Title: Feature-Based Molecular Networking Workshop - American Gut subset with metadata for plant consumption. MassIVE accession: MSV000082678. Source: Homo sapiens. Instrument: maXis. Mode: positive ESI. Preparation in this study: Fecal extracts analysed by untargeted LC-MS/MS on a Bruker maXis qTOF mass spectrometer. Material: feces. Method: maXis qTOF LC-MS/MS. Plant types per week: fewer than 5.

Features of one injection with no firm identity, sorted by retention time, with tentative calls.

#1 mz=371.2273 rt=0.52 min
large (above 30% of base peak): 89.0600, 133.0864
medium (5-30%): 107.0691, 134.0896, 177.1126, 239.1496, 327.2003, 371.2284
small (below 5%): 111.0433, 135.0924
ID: Fragment formulas: 133.0864 C6H13O3+, 89.0600 C4H9O2+. [M+H]+ of C16H34O9; probably Octaethylene glycol, OCCOCCOCCOCCOCCOCCOCCOCCO or a near isomer.
Structure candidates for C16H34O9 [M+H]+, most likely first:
- Octaethylene glycol, OCCOCCOCCOCCOCCOCCOCCOCCO 0.44
- not listed 0.56

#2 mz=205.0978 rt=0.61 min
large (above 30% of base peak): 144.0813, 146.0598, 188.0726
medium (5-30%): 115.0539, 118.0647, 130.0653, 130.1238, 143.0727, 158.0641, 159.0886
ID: Neutral losses: NH3 to 188.0726. Ion formula C11H13N2O2+; adduct and structure open. A better scan would help confirm this.

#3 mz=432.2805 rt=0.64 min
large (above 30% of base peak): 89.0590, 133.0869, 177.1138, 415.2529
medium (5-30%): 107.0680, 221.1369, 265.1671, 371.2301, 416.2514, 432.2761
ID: Neutral losses: NH3 to 415.2529. Assigned ions: 415.2529 C18H39O10+, 133.0869 C6H13O3+. [M+NH4]+ of C18H38O10; probably Nonaethylene glycol, OCCOCCOCCOCCOCCOCCOCCOCCOCCO or a near isomer.
Structure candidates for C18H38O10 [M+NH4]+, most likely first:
- Nonaethylene glycol, OCCOCCOCCOCCOCCOCCOCCOCCOCCO 0.41
- not listed 0.59

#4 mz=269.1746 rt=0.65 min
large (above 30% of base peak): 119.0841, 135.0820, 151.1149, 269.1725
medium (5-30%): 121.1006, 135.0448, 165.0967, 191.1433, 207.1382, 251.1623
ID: By mass alone: 135.0820 C9H11O+. Formula: undetermined. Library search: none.

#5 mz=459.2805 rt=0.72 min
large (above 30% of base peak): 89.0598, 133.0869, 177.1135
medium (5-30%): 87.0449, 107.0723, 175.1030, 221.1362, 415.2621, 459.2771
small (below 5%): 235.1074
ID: By mass alone: 133.0869 C6H13O3+, 89.0598 C4H9O2+, 87.0449 C4H7O2+. Formula: undetermined. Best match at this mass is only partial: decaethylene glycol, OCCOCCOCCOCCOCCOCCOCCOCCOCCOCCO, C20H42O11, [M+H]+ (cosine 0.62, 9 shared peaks).

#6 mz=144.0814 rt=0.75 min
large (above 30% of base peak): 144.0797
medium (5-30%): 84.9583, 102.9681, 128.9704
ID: Tentative composition C10H10N+.

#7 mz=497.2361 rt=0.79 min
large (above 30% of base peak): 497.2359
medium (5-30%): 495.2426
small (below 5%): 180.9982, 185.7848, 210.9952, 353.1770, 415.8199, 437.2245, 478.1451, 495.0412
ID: Tentative composition C20H42KO11+. Another ion of the same compound would help confirm this.

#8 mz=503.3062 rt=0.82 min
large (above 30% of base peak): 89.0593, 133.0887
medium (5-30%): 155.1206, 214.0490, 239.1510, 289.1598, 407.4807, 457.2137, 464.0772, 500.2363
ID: By mass alone: 89.0593 C4H9O2+. Formula: undetermined. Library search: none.
